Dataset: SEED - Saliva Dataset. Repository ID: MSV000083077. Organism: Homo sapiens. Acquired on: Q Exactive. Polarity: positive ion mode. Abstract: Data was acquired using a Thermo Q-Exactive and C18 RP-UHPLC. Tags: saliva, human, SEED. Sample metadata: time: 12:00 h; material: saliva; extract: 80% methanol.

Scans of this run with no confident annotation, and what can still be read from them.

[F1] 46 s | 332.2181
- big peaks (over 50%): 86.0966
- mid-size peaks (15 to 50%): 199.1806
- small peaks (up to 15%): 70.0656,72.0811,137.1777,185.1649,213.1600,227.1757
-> Likely formula C15H29N3O5 ([M+H]+, ion C15H30N3O5+).
Ranked candidates for C15H29N3O5 [M+H]+: Ile-Ile-Ser, CCC(C)C(N)C(=O)NC(C(=O)NC(CO)C(=O)O)C(C)CC: 0.09; Ile-Leu-Ser, CCC(C)C(N)C(=O)NC(CC(C)C)C(=O)NC(CO)C(=O)O: 0.08; Leu-Ile-Ser, CCC(C)C(NC(=O)C(N)CC(C)C)C(=O)NC(CO)C(=O)O: 0.07; Leu-Leu-Ser, CC(C)CC(N)C(=O)NC(CC(C)C)C(=O)NC(CO)C(=O)O: 0.05; none of these: 0.71
Assigned peaks: 70.0656 C4H8N+; 72.0811 C4H10N+; 86.0966 C5H12N+; 185.1649 C10H21N2O+; 199.1806 C11H23N2O+; 213.1600 C11H21N2O2+; 227.1757 C12H23N2O2+

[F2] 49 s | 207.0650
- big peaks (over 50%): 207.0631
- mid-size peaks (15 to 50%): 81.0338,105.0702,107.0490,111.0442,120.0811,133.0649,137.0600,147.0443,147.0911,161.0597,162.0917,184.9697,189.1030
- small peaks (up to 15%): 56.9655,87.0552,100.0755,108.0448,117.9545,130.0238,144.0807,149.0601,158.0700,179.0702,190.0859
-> Mass differences fit CO to 179.0702, CH2O2 to 161.0597, C2H4O2 to 147.0443, C2H2O3 to 133.0649. By mass alone: 144.0807 C10H10N+, 111.0442 C6H7O2+, 107.0490 C7H7O+, 105.0702 C8H9+, 100.0755 C5H10NO+, 87.0552 C3H7N2O+, 81.0338 C5H5O+.

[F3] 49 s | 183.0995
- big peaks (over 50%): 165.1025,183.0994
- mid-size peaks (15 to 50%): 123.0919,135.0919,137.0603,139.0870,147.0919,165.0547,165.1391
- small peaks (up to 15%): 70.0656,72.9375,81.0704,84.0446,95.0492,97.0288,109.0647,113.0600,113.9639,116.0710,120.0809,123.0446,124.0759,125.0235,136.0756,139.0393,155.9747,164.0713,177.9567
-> Likely inorganic or metal-containing ion. A better scan would help confirm this.

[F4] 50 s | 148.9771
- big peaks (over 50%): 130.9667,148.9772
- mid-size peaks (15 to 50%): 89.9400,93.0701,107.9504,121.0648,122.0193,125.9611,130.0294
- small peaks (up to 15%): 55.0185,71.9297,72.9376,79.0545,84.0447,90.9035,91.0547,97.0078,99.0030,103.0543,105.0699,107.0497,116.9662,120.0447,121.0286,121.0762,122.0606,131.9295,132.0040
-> Likely inorganic or metal-containing ion.

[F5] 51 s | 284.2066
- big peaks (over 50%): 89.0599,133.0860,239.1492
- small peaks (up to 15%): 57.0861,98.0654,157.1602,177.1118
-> [M+NH4]+ of C12H26O6; best candidate, uncertain: 3,6,9,12,15-Pentaoxaheptadecan-1-ol, CCOCCOCCOCCOCCOCCO. Class: Organooxygen compounds.
Ranked candidates for C12H26O6 [M+NH4]+: 3,6,9,12,15-Pentaoxaheptadecan-1-ol, CCOCCOCCOCCOCCOCCO: 0.54; none of these: 0.46
Assigned peaks: 89.0599 C4H9O2+; 133.0860 C6H13O3+; 239.1492 C10H23O6+ (C2H7N lost)

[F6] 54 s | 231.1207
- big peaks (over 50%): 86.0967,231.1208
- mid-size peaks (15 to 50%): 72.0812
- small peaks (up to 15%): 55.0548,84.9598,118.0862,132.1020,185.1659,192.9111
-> By mass alone: 86.0967 C5H12N+, 72.0812 C4H10N+. Commonly read as 86.0967 (leucine or isoleucine immonium), though other structures fit.

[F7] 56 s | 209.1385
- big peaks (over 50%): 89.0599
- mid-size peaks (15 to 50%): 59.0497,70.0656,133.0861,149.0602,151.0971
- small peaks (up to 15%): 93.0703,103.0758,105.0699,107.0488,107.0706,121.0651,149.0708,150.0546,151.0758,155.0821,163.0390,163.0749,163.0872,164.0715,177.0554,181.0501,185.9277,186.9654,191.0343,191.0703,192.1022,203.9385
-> By mass alone: 151.0971 C6H15O4+, 133.0861 C6H13O3+, 103.0758 C5H11O2+, 89.0599 C4H9O2+, 70.0656 C4H8N+, 59.0497 C3H7O+. Commonly read as 133.0861 (polyethylene glycol unit), 89.0599 (polyethylene glycol unit), 70.0656 (proline immonium), though other structures fit.

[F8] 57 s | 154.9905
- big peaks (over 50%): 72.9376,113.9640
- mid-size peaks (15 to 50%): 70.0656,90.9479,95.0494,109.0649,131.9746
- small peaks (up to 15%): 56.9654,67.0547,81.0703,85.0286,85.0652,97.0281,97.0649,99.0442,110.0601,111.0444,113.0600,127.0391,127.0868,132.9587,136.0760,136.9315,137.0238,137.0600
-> Probably not a sample metabolite as such: iron adduct ion, FeC4H7N2O+.

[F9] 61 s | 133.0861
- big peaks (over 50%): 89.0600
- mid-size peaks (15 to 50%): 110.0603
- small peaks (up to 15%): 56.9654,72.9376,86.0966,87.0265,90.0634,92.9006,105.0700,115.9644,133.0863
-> [M+H]+ of C6H12O3; a weak lead is Paraldehyde, CC1OC(C)OC(C)O1 or something close to it.
Ranked candidates for C6H12O3 [M+H]+: Paraldehyde, CC1OC(C)OC(C)O1: 0.31; 9-Crown-3, C1COCCOCCO1: 0.19; none of these: 0.50
Assigned peaks: 89.0600 C4H9O2+ (C2H4O lost); 133.0863 C6H13O3+ (precursor)

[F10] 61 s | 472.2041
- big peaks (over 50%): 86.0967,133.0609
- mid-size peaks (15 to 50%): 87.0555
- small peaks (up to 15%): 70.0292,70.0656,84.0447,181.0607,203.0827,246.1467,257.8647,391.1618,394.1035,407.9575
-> Ion formula probably C19H30N5O9+.
Ranked candidates for C19H29N5O9 [M+H]+: CC(C)CC(NC(=O)C(CC(=O)O)NC(=O)C1CCC(=O)N1)C(=O)NC(CC(N)=O)C(=O)O (in silico): 0.15; none of these: 0.85
Assigned peaks: 70.0656 C4H8N+; 84.0447 C4H6NO+; 86.0967 C5H12N+; 87.0555 C3H7N2O+; 133.0609 C4H9N2O3+

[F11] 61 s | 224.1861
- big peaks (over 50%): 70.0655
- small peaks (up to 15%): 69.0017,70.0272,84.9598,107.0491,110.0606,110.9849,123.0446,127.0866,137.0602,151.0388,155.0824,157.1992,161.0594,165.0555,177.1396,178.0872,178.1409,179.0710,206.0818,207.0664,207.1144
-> Ion formula probably C10H26NO4+. A better scan would help confirm this.
Ranked candidates for C10H22O4 [M+NH4]+: Triethylene glycol monobutyl ether, CCCCOCCOCCOCCO: 0.10; none of these: 0.90
Assigned peaks: 70.0655 C4H8N+

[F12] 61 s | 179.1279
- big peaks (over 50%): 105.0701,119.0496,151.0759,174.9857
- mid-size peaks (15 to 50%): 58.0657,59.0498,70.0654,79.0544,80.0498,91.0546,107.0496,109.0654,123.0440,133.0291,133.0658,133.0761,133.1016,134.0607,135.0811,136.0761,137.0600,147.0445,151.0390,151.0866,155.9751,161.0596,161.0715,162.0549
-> By mass alone: 133.0761 C8H9N2+, 80.0498 C5H6N+, 70.0654 C4H8N+, 59.0498 C3H7O+, 58.0657 C3H8N+. Commonly read as 70.0654 (proline immonium), though other structures fit.

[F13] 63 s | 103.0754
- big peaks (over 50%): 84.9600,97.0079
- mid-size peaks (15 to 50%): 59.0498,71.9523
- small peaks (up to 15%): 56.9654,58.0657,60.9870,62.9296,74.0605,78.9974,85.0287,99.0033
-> Composition C5H11O2+; not identified further. Some main peaks are unassigned, so the spectrum may be mixed.

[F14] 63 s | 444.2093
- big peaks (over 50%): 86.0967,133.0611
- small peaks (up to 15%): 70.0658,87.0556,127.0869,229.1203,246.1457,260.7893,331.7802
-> Likely formula C18H29N5O8 ([M+H]+, ion C18H30N5O8+).
Ranked candidates for C18H29N5O8 [M+H]+: CC(C)CC(NC(=O)C(CO)NC(=O)C1CCC(=O)N1)C(=O)NC(CC(N)=O)C(=O)O (in silico): 0.16; none of these: 0.84
Assigned peaks: 70.0658 C4H8N+; 86.0967 C5H12N+; 87.0556 C3H7N2O+; 127.0869 C6H11N2O+; 133.0611 C4H9N2O3+; 246.1457 C10H20N3O4+

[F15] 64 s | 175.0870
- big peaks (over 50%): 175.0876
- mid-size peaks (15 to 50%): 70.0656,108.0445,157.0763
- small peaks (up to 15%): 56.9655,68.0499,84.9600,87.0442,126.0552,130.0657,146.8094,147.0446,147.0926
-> Likely formula C10H10N2O ([M+H]+, ion C10H11N2O+).
Ranked candidates for C10H10N2O [M+H]+: Cc1cc(=O)[nH]c2cc(N)ccc12: 0.43; (8-aminoquinolin-7-yl)methanol, Nc1c(CO)ccc2cccnc12: 0.03; 5,7-dimethyl-1H-1,8-naphthyridin-2-one, Cc1cc(C)c2ccc(=O)[nH]c2n1: 0.03; none of these: 0.51
Assigned peaks: 68.0499 C4H6N+; 70.0656 C4H8N+; 108.0445 C6H6NO+ (C4H5N lost); 130.0657 C9H8N+ (CH3NO lost); 147.0926 C9H11N2+ (CO lost); 157.0763 C10H9N2+ (H2O lost); 175.0876 C10H11N2O+ (precursor)

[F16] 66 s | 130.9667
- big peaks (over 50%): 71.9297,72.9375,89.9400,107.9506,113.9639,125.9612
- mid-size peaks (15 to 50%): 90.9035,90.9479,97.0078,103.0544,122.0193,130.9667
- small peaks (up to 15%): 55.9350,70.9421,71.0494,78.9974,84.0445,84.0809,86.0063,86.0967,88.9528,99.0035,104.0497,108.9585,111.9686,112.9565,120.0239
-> Probably not a sample metabolite as such: iron adduct ion, FeC2H5NO2+.

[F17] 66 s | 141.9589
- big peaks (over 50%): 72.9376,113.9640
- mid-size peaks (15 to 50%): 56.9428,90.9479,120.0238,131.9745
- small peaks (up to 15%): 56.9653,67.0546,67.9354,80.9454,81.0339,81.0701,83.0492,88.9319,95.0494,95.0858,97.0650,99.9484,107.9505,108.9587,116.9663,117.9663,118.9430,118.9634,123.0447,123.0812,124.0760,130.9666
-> Likely inorganic or metal-containing ion.

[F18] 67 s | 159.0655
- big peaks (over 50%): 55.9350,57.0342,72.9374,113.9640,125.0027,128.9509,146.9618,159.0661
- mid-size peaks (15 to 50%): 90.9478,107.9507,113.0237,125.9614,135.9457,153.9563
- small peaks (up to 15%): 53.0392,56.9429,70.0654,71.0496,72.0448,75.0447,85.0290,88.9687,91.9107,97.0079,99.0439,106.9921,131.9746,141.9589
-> Ion formula probably C7H11O4+. A better scan would help confirm this. Some main peaks are unassigned, so the spectrum may be mixed.

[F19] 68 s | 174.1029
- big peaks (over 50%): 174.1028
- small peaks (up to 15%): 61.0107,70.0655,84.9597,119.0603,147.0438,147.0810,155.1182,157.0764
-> Likely formula C10H11N3 ([M+H]+, ion C10H12N3+).
